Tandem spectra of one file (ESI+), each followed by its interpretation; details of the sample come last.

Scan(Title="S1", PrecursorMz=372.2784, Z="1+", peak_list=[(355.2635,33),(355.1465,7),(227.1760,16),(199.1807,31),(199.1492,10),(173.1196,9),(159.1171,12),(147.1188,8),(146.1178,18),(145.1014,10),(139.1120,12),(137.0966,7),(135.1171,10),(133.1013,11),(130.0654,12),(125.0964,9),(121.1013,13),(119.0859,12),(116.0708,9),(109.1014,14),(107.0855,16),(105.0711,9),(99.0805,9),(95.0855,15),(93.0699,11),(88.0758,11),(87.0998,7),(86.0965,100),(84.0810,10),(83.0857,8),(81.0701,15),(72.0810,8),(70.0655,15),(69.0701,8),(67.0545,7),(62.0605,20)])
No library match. No confident formula. Fragments with one fitting formula: 159.1171 C12H15+, 145.1014 C11H13+, 135.1171 C10H15+, 133.1013 C10H13+, 130.0654 C9H8N+, 119.0859 C9H11+, 116.0708 C5H10NO2+, 109.1014 C8H13+, 107.0855 C8H11+, 105.0711 C8H9+, 95.0855 C7H11+, 93.0699 C7H9+, 88.0758 C4H10NO+, 86.0965 C5H12N+, 84.0810 C5H10N+, 83.0857 C6H11+, 81.0701 C6H9+, 72.0810 C4H10N+, 70.0655 C4H8N+, 69.0701 C5H9+, 67.0545 C5H7+, 62.0605 C2H8NO+. Possible markers: 86.0965 (leucine or isoleucine immonium). Retention 3.3 min.

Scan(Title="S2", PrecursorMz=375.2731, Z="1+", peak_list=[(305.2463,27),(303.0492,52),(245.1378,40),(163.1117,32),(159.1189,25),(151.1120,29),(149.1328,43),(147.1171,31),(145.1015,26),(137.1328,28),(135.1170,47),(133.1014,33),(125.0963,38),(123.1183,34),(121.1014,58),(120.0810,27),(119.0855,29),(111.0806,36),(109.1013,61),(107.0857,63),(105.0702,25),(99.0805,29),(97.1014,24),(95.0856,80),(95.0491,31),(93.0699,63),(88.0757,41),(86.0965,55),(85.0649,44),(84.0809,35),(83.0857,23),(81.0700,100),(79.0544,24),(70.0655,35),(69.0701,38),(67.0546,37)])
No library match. No confident formula. Fragments with one fitting formula: 149.1328 C11H17+, 147.1171 C11H15+, 145.1015 C11H13+, 137.1328 C10H17+, 135.1170 C10H15+, 133.1014 C10H13+, 120.0810 C8H10N+, 119.0855 C9H11+, 109.1013 C8H13+, 107.0857 C8H11+, 105.0702 C8H9+, 97.1014 C7H13+, 95.0856 C7H11+, 93.0699 C7H9+, 88.0757 C4H10NO+, 86.0965 C5H12N+, 84.0809 C5H10N+, 83.0857 C6H11+, 81.0700 C6H9+, 79.0544 C6H7+, 70.0655 C4H8N+, 69.0701 C5H9+, 67.0546 C5H7+. Possible markers: 120.0810 (phenylalanine immonium), 86.0965 (leucine or isoleucine immonium), 84.0809 (lysine or pipecolate immonium). Retention 3.4 min.

Scan(Title="S3", PrecursorMz=344.2805, Z="1+", peak_list=[(309.2607,18),(308.2574,64,"C19H34NO2+ loss of 2 H2O"),(291.1945,100),(273.1844,32),(177.1276,26,"C12H17O+"),(149.0963,31,"C10H13O+"),(147.1170,22,"C11H15+"),(145.1015,25,"C11H13+"),(135.1170,18,"C10H15+"),(133.1015,25,"C10H13+"),(131.0873,23),(125.0977,18),(123.0806,45,"C8H11O+"),(121.1013,40),(121.0664,17),(119.0858,30,"C9H11+"),(109.1013,33,"C8H13+"),(107.0856,33,"C8H11+"),(105.0711,24,"C8H9+"),(99.0803,15,"C6H11O+"),(97.1012,20,"C7H13+"),(95.0855,45,"C7H11+"),(95.0491,16,"C6H7O+"),(93.0699,31,"C7H9+"),(91.0542,17,"C7H7+"),(86.0965,43,"C5H12N+"),(84.0809,23,"C5H10N+"),(83.0857,22,"C6H11+"),(82.0652,34,"C5H8N+"),(81.0700,51,"C6H9+"),(72.0810,18,"C4H10N+"),(70.0654,17,"C4H8N+"),(69.0701,26,"C5H9+"),(67.0551,20,"C5H7+"),(57.0703,21,"C4H9+"),(55.0547,15,"C4H7+")])
The ion is C19H38NO4+. Retention 3.4 min.

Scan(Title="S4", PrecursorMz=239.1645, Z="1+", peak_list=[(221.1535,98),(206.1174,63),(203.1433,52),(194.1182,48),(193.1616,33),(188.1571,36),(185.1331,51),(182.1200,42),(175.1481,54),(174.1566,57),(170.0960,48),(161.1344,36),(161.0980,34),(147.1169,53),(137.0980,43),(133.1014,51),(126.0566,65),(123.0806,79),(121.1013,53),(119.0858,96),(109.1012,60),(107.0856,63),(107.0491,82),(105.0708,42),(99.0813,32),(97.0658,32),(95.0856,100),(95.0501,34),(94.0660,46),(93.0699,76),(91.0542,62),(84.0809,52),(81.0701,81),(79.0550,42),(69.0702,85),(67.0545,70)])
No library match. No confident formula. Neutral losses: H2O to 221.1535, 2 H2O to 203.1433, 3 H2O to 185.1331, CH2O2 + H2O to 175.1481. Fragments with one fitting formula: 147.1169 C11H15+, 133.1014 C10H13+, 119.0858 C9H11+, 109.1012 C8H13+, 107.0856 C8H11+, 105.0708 C8H9+, 99.0813 C6H11O+, 97.0658 C6H9O+, 95.0856 C7H11+, 95.0501 C6H7O+, 93.0699 C7H9+, 91.0542 C7H7+, 81.0701 C6H9+, 79.0550 C6H7+, 69.0702 C5H9+, 67.0545 C5H7+. Possible markers: 91.0542 (benzyl or tropylium). Retention 3.4 min.

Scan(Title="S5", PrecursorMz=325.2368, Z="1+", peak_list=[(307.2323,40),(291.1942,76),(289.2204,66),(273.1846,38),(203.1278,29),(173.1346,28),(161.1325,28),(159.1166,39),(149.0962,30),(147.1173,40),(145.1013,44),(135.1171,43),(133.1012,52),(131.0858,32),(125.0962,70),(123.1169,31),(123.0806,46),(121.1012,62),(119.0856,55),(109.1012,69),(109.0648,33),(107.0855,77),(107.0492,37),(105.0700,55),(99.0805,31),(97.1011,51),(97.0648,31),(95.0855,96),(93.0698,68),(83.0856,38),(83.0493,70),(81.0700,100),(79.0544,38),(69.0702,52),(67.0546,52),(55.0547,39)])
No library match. No confident formula. Fragments with one fitting formula: 161.1325 C12H17+, 147.1173 C11H15+, 135.1171 C10H15+, 133.1012 C10H13+, 123.1169 C9H15+, 119.0856 C9H11+, 109.1012 C8H13+, 107.0855 C8H11+, 105.0700 C8H9+, 97.1011 C7H13+, 95.0855 C7H11+, 93.0698 C7H9+, 83.0856 C6H11+, 81.0700 C6H9+, 79.0544 C6H7+, 69.0702 C5H9+, 67.0546 C5H7+, 55.0547 C4H7+. Retention 3.5 min.

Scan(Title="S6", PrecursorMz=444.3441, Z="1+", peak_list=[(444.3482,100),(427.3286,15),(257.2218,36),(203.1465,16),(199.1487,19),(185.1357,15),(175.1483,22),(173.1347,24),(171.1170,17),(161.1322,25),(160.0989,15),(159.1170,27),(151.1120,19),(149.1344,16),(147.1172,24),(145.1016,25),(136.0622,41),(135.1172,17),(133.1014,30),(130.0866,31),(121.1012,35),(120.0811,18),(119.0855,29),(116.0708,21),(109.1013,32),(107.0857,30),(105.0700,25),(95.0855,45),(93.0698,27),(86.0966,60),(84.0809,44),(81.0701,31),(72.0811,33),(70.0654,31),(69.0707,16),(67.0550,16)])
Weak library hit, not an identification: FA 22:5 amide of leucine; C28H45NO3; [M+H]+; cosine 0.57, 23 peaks. Ranked ion formulas (unconfirmed): C23H46N3O5+, score 0.11. Fragments with one fitting formula: 171.1170 C13H15+, 159.1170 C12H15+, 147.1172 C11H15+, 145.1016 C11H13+, 135.1172 C10H15+, 133.1014 C10H13+, 120.0811 C8H10N+, 119.0855 C9H11+, 116.0708 C5H10NO2+, 109.1013 C8H13+, 107.0857 C8H11+, 105.0700 C8H9+, 95.0855 C7H11+, 93.0698 C7H9+, 86.0966 C5H12N+, 84.0809 C5H10N+, 81.0701 C6H9+, 72.0811 C4H10N+, 70.0654 C4H8N+, 69.0707 C5H9+, 67.0550 C5H7+. Possible markers: 120.0811 (phenylalanine immonium), 86.0966 (leucine or isoleucine immonium), 84.0809 (lysine or pipecolate immonium). Retention 3.5 min.

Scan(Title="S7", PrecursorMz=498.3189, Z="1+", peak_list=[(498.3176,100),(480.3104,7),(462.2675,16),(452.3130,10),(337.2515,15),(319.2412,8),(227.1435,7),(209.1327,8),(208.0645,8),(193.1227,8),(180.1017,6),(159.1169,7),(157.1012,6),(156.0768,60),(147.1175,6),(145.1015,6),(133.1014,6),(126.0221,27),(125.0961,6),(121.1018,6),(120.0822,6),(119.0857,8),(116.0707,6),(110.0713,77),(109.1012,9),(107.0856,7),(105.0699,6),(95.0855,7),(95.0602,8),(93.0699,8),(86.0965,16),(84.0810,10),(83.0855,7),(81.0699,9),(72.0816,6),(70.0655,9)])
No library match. No confident formula. Neutral losses: CH2O2 to 452.3130. Fragments with one fitting formula: 159.1169 C12H15+, 157.1012 C12H13+, 147.1175 C11H15+, 145.1015 C11H13+, 133.1014 C10H13+, 119.0857 C9H11+, 116.0707 C5H10NO2+, 109.1012 C8H13+, 107.0856 C8H11+, 105.0699 C8H9+, 95.0855 C7H11+, 95.0602 C5H7N2+, 93.0699 C7H9+, 86.0965 C5H12N+, 84.0810 C5H10N+, 83.0855 C6H11+, 81.0699 C6H9+, 72.0816 C4H10N+, 70.0655 C4H8N+. Possible markers: 86.0965 (leucine or isoleucine immonium). Retention 3.6 min.

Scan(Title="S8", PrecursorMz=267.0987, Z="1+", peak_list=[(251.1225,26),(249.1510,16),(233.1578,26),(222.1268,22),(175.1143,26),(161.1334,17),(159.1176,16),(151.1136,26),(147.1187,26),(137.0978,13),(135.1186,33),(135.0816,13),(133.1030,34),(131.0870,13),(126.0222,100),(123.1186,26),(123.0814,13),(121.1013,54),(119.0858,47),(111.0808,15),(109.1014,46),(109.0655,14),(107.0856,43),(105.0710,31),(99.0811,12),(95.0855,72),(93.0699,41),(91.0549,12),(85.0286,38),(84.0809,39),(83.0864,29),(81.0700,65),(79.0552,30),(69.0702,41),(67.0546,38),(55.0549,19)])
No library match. No confident formula. Fragments with one fitting formula: 159.1176 C12H15+, 135.0816 C9H11O+, 123.0814 C8H11O+, 119.0858 C9H11+, 109.1014 C8H13+, 107.0856 C8H11+, 105.0710 C8H9+, 95.0855 C7H11+, 93.0699 C7H9+, 91.0549 C7H7+, 85.0286 C4H5O2+, 84.0809 C5H10N+, 83.0864 C6H11+, 81.0700 C6H9+, 79.0552 C6H7+, 69.0702 C5H9+, 67.0546 C5H7+, 55.0549 C4H7+. Possible markers: 84.0809 (lysine or pipecolate immonium). Retention 3.6 min.

Scan(Title="S9", PrecursorMz=363.2755, Z="1+", peak_list=[(345.2422,18),(327.2372,18),(311.2211,34,"C18H31O4+ loss of CH8O2"),(293.2108,85,"C18H29O3+ loss of CH10O3"),(277.2155,51,"C18H29O2+ loss of CH10O4"),(275.2002,100,"C18H27O2+ loss of CH12O4"),(257.1902,19),(253.1950,18),(173.1349,22),(161.1324,19,"C12H17+"),(159.1169,34,"C12H15+"),(149.1330,24,"C11H17+"),(149.0982,19),(147.1171,32,"C11H15+"),(145.1013,29,"C11H13+"),(139.1118,24,"C9H15O+"),(135.1170,56,"C10H15+"),(133.1014,37,"C10H13+"),(131.0860,19,"C10H11+"),(125.0963,20,"C8H13O+"),(123.1184,19),(123.0807,18,"C8H11O+"),(121.1014,80),(119.0857,25,"C9H11+"),(109.1012,40,"C8H13+"),(107.0857,45,"C8H11+"),(105.0700,20,"C8H9+"),(95.0855,65,"C7H11+"),(93.0699,44,"C7H9+"),(91.0543,23,"C7H7+"),(83.0857,23,"C6H11+"),(81.0700,66,"C6H9+"),(79.0545,19,"C6H7+"),(71.0494,24,"C4H7O+"),(69.0702,30,"C5H9+"),(67.0546,38,"C5H7+")])
Best ion formula, uncertain: C19H39O6+. Retention 3.7 min.

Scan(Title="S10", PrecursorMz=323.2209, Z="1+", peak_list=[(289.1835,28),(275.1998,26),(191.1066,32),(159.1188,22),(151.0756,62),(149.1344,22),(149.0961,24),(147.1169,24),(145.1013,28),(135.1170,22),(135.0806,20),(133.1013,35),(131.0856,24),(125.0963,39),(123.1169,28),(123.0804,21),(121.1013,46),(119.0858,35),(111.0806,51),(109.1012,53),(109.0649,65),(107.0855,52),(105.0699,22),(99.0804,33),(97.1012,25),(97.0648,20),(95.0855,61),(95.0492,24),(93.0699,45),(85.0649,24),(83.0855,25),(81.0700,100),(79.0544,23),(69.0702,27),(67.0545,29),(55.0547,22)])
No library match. No confident formula. Fragments with one fitting formula: 147.1169 C11H15+, 145.1013 C11H13+, 135.1170 C10H15+, 133.1013 C10H13+, 131.0856 C10H11+, 123.1169 C9H15+, 119.0858 C9H11+, 109.1012 C8H13+, 107.0855 C8H11+, 105.0699 C8H9+, 97.1012 C7H13+, 95.0855 C7H11+, 93.0699 C7H9+, 83.0855 C6H11+, 81.0700 C6H9+, 79.0544 C6H7+, 69.0702 C5H9+, 67.0545 C5H7+, 55.0547 C4H7+. Retention 3.8 min.

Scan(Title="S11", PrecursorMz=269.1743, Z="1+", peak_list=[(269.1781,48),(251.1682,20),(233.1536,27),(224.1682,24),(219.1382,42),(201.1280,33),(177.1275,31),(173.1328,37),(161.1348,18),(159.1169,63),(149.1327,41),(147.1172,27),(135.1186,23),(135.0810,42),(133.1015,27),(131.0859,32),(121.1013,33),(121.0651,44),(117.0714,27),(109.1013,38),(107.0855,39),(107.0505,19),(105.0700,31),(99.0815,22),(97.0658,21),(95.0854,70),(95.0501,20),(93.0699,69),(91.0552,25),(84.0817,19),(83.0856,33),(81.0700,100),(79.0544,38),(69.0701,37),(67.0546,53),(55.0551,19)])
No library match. No confident formula. Neutral losses: 2 H2O to 233.1536. Fragments with one fitting formula: 149.1327 C11H17+, 147.1172 C11H15+, 133.1015 C10H13+, 109.1013 C8H13+, 107.0855 C8H11+, 105.0700 C8H9+, 99.0815 C6H11O+, 97.0658 C6H9O+, 95.0854 C7H11+, 95.0501 C6H7O+, 93.0699 C7H9+, 91.0552 C7H7+, 84.0817 C5H10N+, 83.0856 C6H11+, 81.0700 C6H9+, 79.0544 C6H7+, 69.0701 C5H9+, 67.0546 C5H7+, 55.0551 C4H7+. Possible markers: 91.0552 (benzyl or tropylium), 84.0817 (lysine or pipecolate immonium). Retention 3.8 min.

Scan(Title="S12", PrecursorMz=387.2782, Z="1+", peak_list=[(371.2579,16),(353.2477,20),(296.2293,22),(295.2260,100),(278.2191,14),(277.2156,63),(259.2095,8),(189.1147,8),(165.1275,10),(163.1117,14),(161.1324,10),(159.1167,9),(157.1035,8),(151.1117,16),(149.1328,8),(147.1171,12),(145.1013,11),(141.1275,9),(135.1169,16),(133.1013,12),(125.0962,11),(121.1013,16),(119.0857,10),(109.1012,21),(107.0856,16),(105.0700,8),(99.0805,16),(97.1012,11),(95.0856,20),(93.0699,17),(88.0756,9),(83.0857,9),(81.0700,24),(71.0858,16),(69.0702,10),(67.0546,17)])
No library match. No confident formula. Fragments with one fitting formula: 161.1324 C12H17+, 159.1167 C12H15+, 149.1328 C11H17+, 147.1171 C11H15+, 145.1013 C11H13+, 135.1169 C10H15+, 133.1013 C10H13+, 119.0857 C9H11+, 109.1012 C8H13+, 107.0856 C8H11+, 105.0700 C8H9+, 97.1012 C7H13+, 95.0856 C7H11+, 93.0699 C7H9+, 88.0756 C4H10NO+, 83.0857 C6H11+, 81.0700 C6H9+, 71.0858 C5H11+, 69.0702 C5H9+, 67.0546 C5H7+. Retention 4.0 min.

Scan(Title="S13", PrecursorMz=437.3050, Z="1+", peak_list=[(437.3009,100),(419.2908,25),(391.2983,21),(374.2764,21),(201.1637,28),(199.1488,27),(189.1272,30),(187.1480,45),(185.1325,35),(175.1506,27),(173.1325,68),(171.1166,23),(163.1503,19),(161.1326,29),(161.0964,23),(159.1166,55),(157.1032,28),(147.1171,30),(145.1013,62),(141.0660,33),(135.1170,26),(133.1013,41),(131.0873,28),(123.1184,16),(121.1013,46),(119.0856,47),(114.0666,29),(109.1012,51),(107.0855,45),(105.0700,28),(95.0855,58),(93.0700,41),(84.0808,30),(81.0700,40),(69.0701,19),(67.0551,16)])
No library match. No confident formula. Neutral losses: CH2O2 to 391.2983. Fragments with one fitting formula: 173.1325 C13H17+, 161.1326 C12H17+, 159.1166 C12H15+, 147.1171 C11H15+, 145.1013 C11H13+, 135.1170 C10H15+, 133.1013 C10H13+, 119.0856 C9H11+, 109.1012 C8H13+, 107.0855 C8H11+, 105.0700 C8H9+, 95.0855 C7H11+, 93.0700 C7H9+, 84.0808 C5H10N+, 81.0700 C6H9+, 69.0701 C5H9+, 67.0551 C5H7+. Possible markers: 84.0808 (lysine or pipecolate immonium). Retention 4.1 min.

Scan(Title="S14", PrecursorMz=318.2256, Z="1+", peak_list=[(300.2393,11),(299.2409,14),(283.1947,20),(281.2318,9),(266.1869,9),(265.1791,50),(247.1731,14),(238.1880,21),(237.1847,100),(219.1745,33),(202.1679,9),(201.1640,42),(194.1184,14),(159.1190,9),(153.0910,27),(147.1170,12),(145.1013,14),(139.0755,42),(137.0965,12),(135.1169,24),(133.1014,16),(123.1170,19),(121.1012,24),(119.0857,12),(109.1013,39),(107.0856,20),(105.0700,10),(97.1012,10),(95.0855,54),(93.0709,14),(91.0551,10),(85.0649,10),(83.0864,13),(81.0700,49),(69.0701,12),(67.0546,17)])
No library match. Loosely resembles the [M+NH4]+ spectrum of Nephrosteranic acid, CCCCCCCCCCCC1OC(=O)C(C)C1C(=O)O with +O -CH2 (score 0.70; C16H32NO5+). Ranked ion formulas (unconfirmed): C16H32NO5+, score 0.24. Fragments with one fitting formula: 147.1170 C11H15+, 145.1013 C11H13+, 135.1169 C10H15+, 133.1014 C10H13+, 123.1170 C9H15+, 119.0857 C9H11+, 109.1013 C8H13+, 107.0856 C8H11+, 105.0700 C8H9+, 97.1012 C7H13+, 95.0855 C7H11+, 93.0709 C7H9+, 91.0551 C7H7+, 83.0864 C6H11+, 81.0700 C6H9+, 69.0701 C5H9+, 67.0546 C5H7+. Retention 4.1 min.

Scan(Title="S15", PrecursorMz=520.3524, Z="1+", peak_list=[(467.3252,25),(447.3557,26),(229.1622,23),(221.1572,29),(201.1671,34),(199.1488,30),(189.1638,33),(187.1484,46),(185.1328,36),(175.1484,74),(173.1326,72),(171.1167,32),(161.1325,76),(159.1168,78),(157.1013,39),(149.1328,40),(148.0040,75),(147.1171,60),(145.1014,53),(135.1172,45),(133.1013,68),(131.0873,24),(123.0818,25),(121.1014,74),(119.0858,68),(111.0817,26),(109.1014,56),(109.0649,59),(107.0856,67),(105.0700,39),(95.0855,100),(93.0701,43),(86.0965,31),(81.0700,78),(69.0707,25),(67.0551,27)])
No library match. Ranked ion formulas (unconfirmed): C30H51NO4P+, score 0.08. Fragments with one fitting formula: 173.1326 C13H17+, 171.1167 C13H15+, 161.1325 C12H17+, 159.1168 C12H15+, 157.1013 C12H13+, 149.1328 C11H17+, 147.1171 C11H15+, 145.1014 C11H13+, 135.1172 C10H15+, 133.1013 C10H13+, 123.0818 C8H11O+, 119.0858 C9H11+, 111.0817 C7H11O+, 109.1014 C8H13+, 107.0856 C8H11+, 105.0700 C8H9+, 95.0855 C7H11+, 93.0701 C7H9+, 86.0965 C5H12N+, 81.0700 C6H9+, 69.0707 C5H9+, 67.0551 C5H7+. Possible markers: 86.0965 (leucine or isoleucine immonium). Retention 4.1 min.

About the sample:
Organism or sample type: Mus musculus
Mass spectrometer: Q-Exactive
Preparation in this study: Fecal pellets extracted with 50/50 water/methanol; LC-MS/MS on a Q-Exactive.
Latitude and longitude as deposited: 32.84 N, 117.26 W
Cage: 6
Treatment: intermittent hypoxia (IHH)
Material: feces
Dose: 6 weeks
Time: collection 1
Medium: high-fat diet
Setting: In chamber
Extract: 50/50 water/methanol
Genotype: LDLR knockout
Project: Mouse Fecal Metabolites
